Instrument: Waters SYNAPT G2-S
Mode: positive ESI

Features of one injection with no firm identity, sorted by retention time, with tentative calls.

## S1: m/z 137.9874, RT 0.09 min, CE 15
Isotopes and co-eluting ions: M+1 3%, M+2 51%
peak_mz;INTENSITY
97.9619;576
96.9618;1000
Reads as inorganic or metal-containing ion. This scan alone may not settle the call. (p = 0.78)

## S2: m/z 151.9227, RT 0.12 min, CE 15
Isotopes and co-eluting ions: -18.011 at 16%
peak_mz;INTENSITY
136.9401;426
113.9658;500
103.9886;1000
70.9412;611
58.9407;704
Reads as inorganic or metal-containing ion. This scan alone may not settle the call. (p = 0.77)

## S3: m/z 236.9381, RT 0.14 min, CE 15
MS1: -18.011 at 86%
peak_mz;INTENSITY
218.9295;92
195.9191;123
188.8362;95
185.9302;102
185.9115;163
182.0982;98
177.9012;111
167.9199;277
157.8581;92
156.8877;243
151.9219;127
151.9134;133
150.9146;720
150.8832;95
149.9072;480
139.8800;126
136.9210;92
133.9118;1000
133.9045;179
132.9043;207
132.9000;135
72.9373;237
Reads as inorganic or metal-containing ion. This scan alone may not settle the call. (p = 0.78)
